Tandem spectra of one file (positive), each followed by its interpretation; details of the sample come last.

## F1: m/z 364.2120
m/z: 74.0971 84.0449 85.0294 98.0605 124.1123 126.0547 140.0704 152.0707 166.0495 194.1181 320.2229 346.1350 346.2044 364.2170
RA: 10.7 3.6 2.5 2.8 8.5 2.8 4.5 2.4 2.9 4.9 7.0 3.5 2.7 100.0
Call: Losses from the precursor: CO2 to 320.2229. Low-mass fragments fit 152.0707 C8H10NO2+, 126.0547 C6H8NO2+, 124.1123 C8H14N+, 98.0605 C5H8NO+, 84.0449 C4H6NO+. Possible markers: 84.0449 (glutamate or glutamine fragment). Elutes at 2.0 min.

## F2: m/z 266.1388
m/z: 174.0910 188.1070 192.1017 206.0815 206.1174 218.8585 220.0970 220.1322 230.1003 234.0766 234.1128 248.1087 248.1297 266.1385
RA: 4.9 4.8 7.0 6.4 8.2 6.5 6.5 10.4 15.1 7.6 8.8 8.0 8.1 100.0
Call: Composition C14H20NO4+; not identified further. Elutes at 2.0 min.
Annotated peaks: 174.0910 = C11H12NO+ (loss of C3H8O3); 188.1070 = C12H14NO+ (loss of C2H6O3); 192.1017 = C11H14NO2+ (loss of C3H6O2); 206.0815 = C11H12NO3+ (loss of C3H8O); 206.1174 = C12H16NO2+ (loss of C2H4O2); 220.0970 = C12H14NO3+ (loss of C2H6O); 234.1128 = C13H16NO3+ (loss of CH4O); 266.1385 = C14H20NO4+ precursor

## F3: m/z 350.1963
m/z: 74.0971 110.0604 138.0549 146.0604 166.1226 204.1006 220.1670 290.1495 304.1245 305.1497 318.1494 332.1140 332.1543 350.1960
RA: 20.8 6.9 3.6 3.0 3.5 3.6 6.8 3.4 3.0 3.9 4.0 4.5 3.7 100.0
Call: Ion formula probably C19H28NO5+. Elutes at 2.0 min.
Annotated peaks: 74.0971 = C4H12N+; 110.0604 = C6H8NO+; 138.0549 = C7H8NO2+; 146.0604 = C9H8NO+; 166.1226 = C10H16NO+; 350.1960 = C19H28NO5+ precursor

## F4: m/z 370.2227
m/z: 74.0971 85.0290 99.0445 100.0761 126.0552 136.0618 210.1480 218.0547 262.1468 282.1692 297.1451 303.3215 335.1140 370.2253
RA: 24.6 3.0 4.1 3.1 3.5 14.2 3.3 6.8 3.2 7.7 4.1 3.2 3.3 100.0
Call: Ion formula probably C19H32NO6+. This scan alone may not settle the call. Elutes at 2.1 min.
Annotated peaks: 74.0971 = C4H12N+; 85.0290 = C4H5O2+; 99.0445 = C5H7O2+; 100.0761 = C5H10NO+; 126.0552 = C6H8NO2+; 370.2253 = C19H32NO6+ precursor

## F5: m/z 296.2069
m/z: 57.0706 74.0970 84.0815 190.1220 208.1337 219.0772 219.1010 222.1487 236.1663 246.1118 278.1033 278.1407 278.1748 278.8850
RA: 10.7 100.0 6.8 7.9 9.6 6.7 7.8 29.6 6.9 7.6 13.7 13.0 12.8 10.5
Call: Low-mass fragments fit 74.0970 C4H12N+. Ranked ion formulas (unconfirmed): C13H30NO6+ (score 0.27, explains 35%). Elutes at 2.1 min.

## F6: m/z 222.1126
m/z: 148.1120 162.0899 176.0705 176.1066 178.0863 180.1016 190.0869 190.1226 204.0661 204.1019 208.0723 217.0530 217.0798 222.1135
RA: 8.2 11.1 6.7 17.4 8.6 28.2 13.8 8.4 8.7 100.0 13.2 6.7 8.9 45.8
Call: C12H16NO3+; most likely C12H15NO3 as [M+H]+. No structure assigned. Elutes at 2.1 min.
Annotated peaks: 148.1120 = C10H14N+ (loss of C2H2O3); 176.0705 = C10H10NO2+ (loss of C2H6O); 176.1066 = C11H14NO+ (loss of CH2O2); 178.0863 = C10H12NO2+ (loss of C2H4O); 180.1016 = C10H14NO2+ (loss of C2H2O); 190.0869 = C11H12NO2+ (loss of CH4O); 204.1019 = C12H14NO2+ (loss of H2O); 222.1135 = C12H16NO3+ precursor

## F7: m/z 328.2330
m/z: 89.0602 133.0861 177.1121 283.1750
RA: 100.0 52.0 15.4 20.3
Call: Tentatively CCOCCOCCOCCOCCOCCOCCO (C14H30O7, [M+NH4]+). Elutes at 2.2 min.
Annotated peaks: 89.0602 = C4H9O2+; 133.0861 = C6H13O3+; 177.1121 = C8H17O4+; 283.1750 = C12H27O7+ (loss of C2H7N)
Ranked candidates for C14H30O7 [M+NH4]+: 61% CCOCCOCCOCCOCCOCCOCCO; 39% other

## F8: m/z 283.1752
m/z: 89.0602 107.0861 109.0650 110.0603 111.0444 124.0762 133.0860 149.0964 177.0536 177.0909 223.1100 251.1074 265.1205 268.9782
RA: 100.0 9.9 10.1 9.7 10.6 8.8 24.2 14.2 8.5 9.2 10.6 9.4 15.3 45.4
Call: Low-mass fragments fit 133.0860 C6H13O3+, 124.0762 C7H10NO+, 110.0603 C6H8NO+, 107.0861 C8H11+, 89.0602 C4H9O2+. Possible markers: 133.0860 (polyethylene glycol unit), 89.0602 (polyethylene glycol unit). Elutes at 2.2 min.

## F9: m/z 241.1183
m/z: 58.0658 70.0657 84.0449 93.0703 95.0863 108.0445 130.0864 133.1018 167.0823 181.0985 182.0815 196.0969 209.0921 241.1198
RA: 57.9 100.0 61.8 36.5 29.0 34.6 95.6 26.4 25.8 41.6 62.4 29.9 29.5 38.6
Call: Ion formula probably C11H17N2O4+. Elutes at 2.2 min.
Annotated peaks: 58.0658 = C3H8N+; 70.0657 = C4H8N+; 84.0449 = C4H6NO+; 93.0703 = C7H9+; 95.0863 = C7H11+; 108.0445 = C6H6NO+; 130.0864 = C6H12NO2+; 133.1018 = C10H13+; 167.0823 = C8H11N2O2+ (loss of C3H6O2); 182.0815 = C9H12NO3+ (loss of C2H5NO); 196.0969 = C10H14NO3+ (loss of CH3NO); 209.0921 = C10H13N2O3+ (loss of CH4O); 241.1198 = C11H17N2O4+ precursor

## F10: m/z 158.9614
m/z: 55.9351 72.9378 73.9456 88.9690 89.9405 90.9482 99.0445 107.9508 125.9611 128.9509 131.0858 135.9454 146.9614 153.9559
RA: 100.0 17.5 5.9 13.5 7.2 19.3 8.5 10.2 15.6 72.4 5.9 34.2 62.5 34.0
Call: Reads as inorganic or metal-containing ion. Elutes at 2.2 min.

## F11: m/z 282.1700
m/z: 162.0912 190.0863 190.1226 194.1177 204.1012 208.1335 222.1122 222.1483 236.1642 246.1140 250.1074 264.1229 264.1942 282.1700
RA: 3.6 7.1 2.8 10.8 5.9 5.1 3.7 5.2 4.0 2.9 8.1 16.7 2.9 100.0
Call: C15H24NO4+; most likely C15H23NO4 as [M+H]+. No structure assigned. Elutes at 2.2 min.

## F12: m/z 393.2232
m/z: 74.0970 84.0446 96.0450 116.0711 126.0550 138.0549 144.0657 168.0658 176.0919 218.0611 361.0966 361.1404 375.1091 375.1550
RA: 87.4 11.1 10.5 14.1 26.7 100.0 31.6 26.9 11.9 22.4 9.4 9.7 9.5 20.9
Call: Low-mass fragments fit 168.0658 C8H10NO3+, 144.0657 C6H10NO3+, 138.0549 C7H8NO2+, 126.0550 C6H8NO2+, 116.0711 C5H10NO2+, 96.0450 C5H6NO+, 84.0446 C4H6NO+, 74.0970 C4H12N+. Elutes at 2.3 min.

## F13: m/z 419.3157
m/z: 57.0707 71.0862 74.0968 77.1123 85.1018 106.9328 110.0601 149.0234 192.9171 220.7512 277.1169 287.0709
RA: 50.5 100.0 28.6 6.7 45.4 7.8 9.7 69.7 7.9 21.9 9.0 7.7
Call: C26H43O4+; most likely C26H42O4 as [M+H]+. No structure assigned. Elutes at 2.3 min.
Annotated peaks: 57.0707 = C4H9+; 71.0862 = C5H11+; 85.1018 = C6H13+; 149.0234 = C8H5O3+
Ranked candidates for C26H42O4 [M+H]+: 30% Diisononyl phthalate, CC(C)CCCCCCOC(=O)c1ccccc1C(=O)OCCCCCCC(C)C; 5% Bis(3,5,5-trimethylhexyl) phthalate, CC(CCOC(=O)c1ccccc1C(=O)OCCC(C)CC(C)(C)C)CC(C)(C)C; 3% bis(2,4-dimethylheptyl) benzene-1,2-dicarboxylate, CCCC(C)CC(C)COC(=O)c1ccccc1C(=O)OCC(C)CC(C)CCC; 62% other

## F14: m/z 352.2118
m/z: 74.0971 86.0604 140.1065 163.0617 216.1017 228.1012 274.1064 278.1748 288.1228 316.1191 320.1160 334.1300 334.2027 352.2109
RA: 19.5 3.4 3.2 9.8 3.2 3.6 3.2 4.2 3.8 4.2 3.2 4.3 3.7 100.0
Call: Ion formula probably C19H30NO5+. Elutes at 2.3 min.
Annotated peaks: 74.0971 = C4H12N+; 86.0604 = C4H8NO+; 140.1065 = C8H14NO+; 278.1748 = C16H24NO3+ (loss of C3H6O2); 334.2027 = C19H28NO4+ (loss of H2O); 352.2109 = C19H30NO5+ precursor

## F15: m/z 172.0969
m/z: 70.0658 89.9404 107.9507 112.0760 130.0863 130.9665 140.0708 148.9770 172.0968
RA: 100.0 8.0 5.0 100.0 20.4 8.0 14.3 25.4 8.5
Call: C8H14NO3+; most likely C8H13NO3 as [M+H]+. No structure assigned. Elutes at 2.3 min.
Annotated peaks: 70.0658 = C4H8N+; 112.0760 = C6H10NO+ (loss of C2H4O2); 130.0863 = C6H12NO2+ (loss of C2H2O); 140.0708 = C7H10NO2+ (loss of CH4O); 172.0968 = C8H14NO3+ precursor

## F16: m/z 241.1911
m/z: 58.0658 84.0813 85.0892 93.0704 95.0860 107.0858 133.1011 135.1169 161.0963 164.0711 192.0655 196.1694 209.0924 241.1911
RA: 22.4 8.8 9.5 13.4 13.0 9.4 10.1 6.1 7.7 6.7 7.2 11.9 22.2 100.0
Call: Ion formula probably C13H25N2O2+. Another ion of the same compound would help confirm this. Elutes at 2.3 min.
Annotated peaks: 58.0658 = C3H8N+; 84.0813 = C5H10N+; 93.0704 = C7H9+; 95.0860 = C7H11+; 107.0858 = C8H11+; 133.1011 = C10H13+; 135.1169 = C10H15+; 196.1694 = C12H22NO+ (loss of CH3NO); 241.1911 = C13H25N2O2+ precursor

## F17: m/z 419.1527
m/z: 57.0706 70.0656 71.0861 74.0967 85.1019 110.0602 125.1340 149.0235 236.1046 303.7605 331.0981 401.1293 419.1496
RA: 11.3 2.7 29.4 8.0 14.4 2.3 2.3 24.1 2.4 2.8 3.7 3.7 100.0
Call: Low-mass fragments fit 110.0602 C6H8NO+, 74.0967 C4H12N+, 71.0861 C5H11+, 70.0656 C4H8N+. Elutes at 2.3 min.

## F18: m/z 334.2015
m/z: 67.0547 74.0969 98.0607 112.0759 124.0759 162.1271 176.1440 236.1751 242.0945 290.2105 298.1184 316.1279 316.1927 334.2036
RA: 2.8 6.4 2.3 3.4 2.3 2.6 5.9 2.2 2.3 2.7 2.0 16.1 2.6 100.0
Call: Ion formula probably C19H28NO4+. Elutes at 2.3 min.

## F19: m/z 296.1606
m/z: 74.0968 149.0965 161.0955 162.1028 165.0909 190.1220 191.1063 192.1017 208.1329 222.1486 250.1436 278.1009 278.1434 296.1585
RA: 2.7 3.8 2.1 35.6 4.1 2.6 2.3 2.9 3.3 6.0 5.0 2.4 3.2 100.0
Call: Low-mass fragments fit 162.1028 C9H12N3+, 149.0965 C10H13O+, 74.0968 C4H12N+. Ranked ion formulas (unconfirmed): C14H22N3O4+ (score 0.45, explains 56%). Elutes at 2.3 min.

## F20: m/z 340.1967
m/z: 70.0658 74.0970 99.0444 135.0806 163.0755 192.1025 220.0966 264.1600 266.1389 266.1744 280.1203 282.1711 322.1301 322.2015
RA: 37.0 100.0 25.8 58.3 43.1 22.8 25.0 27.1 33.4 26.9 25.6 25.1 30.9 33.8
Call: Low-mass fragments fit 135.0806 C9H11O+, 99.0444 C5H7O2+, 74.0970 C4H12N+. Ranked ion formulas (unconfirmed): C14H30NO8+ (score 0.39, explains 49%). Elutes at 2.4 min.

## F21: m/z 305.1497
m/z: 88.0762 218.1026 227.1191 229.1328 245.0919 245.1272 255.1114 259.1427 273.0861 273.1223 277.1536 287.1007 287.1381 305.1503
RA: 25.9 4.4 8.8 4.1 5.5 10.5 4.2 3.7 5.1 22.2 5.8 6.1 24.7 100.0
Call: C16H21N2O4+; most likely C16H20N2O4 as [M+H]+. No structure assigned. Elutes at 2.4 min.

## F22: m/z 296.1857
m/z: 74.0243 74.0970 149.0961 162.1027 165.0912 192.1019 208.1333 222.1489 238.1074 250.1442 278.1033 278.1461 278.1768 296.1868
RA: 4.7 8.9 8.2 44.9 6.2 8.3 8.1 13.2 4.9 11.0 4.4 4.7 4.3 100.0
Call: Ion formula probably C16H26NO4+. Elutes at 2.4 min.
Annotated peaks: 74.0243 = C2H4NO2+; 74.0970 = C4H12N+; 149.0961 = C10H13O+; 165.0912 = C10H13O2+; 192.1019 = C11H14NO2+; 208.1333 = C12H18NO2+ (loss of C4H8O2); 222.1489 = C13H20NO2+ (loss of C3H6O2); 238.1074 = C12H16NO4+ (loss of C4H10); 250.1442 = C14H20NO3+ (loss of C2H6O); 296.1868 = C16H26NO4+ precursor

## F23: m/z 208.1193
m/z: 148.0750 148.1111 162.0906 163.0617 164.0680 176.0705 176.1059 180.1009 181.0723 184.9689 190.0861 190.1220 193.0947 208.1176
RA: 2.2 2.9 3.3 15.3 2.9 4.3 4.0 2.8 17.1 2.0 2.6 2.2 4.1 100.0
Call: Losses from the precursor: C2H7N to 163.0617. Elutes at 2.4 min.

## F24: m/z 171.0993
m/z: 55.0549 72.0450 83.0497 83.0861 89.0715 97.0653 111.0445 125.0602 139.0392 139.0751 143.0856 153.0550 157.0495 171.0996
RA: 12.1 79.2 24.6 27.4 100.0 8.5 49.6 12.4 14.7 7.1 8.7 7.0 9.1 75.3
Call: Low-mass fragments fit 125.0602 C7H9O2+, 111.0445 C6H7O2+, 97.0653 C6H9O+. Elutes at 2.4 min.

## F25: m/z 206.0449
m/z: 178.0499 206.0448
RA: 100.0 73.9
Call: Ion formula probably C10H8NO4+. The call may need more than this one scan. Elutes at 2.4 min.
Annotated peaks: 178.0499 = C9H8NO3+ (loss of CO); 206.0448 = C10H8NO4+ precursor
Ranked candidates for C10H7NO4 [M+H]+: 42% xanthurenic acid, O=C(O)c1cc(O)c2cccc(O)c2n1; 3% 6-hydroxykynurenic acid, O=C(O)c1cc(=O)c2cc(O)ccc2[nH]1; 55% other

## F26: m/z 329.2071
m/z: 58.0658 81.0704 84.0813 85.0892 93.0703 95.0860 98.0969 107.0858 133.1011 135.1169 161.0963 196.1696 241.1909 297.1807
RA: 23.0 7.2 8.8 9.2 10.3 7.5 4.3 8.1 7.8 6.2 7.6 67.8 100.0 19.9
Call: Ion formula probably C16H29N2O5+. Another ion of the same compound would help confirm this. Elutes at 2.4 min.
Annotated peaks: 58.0658 = C3H8N+; 81.0704 = C6H9+; 84.0813 = C5H10N+; 93.0703 = C7H9+; 95.0860 = C7H11+; 98.0969 = C6H12N+; 107.0858 = C8H11+; 133.1011 = C10H13+; 135.1169 = C10H15+; 161.0963 = C11H13O+; 196.1696 = C12H22NO+; 241.1909 = C13H25N2O2+ (loss of C3H4O3); 297.1807 = C15H25N2O4+ (loss of CH4O)

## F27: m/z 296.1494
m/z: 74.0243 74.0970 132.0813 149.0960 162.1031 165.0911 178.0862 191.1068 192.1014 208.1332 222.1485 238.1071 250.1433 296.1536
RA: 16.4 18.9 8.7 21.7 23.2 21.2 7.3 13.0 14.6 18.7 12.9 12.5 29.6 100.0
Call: Losses from the precursor: CH2O2 to 250.1433, C2H2O3 to 222.1485. Low-mass fragments fit 162.1031 C9H12N3+, 149.0960 C10H13O+, 132.0813 C9H10N+, 74.0970 C4H12N+, 74.0243 C2H4NO2+. Elutes at 2.4 min.

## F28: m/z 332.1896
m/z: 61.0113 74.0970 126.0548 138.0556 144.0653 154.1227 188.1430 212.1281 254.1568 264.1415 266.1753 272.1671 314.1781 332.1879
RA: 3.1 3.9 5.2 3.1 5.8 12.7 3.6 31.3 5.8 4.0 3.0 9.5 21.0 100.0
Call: Ranked ion formulas (unconfirmed): C16H30NO4S+ (score 0.72, explains 80%). The first would be C16H29NO4S as [M+H]+. Assuming C16H30NO4S+: fragments: 314.1781 C16H28NO3S+, 266.1753 C15H24NO3+, 264.1415 C15H22NOS+, 212.1281 C11H18NO3+, 188.1430 C13H18N+, 154.1227 C9H16NO+, 144.0653 C6H10NO3+, 138.0556 C7H8NO2+, 126.0548 C6H8NO2+, 74.0970 C4H12N+, 61.0113 C2H5S+. Elutes at 2.4 min.

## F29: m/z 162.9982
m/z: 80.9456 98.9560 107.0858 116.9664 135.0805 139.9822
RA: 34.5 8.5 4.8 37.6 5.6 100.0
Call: Reads as inorganic or metal-containing ion. This scan alone may not settle the call. Elutes at 2.4 min.

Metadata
Source given for the study: environmental samples
Acquired on: Q Exactive HF
Study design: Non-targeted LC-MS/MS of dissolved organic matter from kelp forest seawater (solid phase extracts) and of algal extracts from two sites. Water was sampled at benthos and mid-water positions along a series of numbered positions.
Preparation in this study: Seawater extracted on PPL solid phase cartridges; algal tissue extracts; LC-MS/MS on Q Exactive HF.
Run details: extract: PPL solid phase extraction; water position: Mid_water; setting: kelp forest site 1; material: seawater dissolved organic matter
Dataset: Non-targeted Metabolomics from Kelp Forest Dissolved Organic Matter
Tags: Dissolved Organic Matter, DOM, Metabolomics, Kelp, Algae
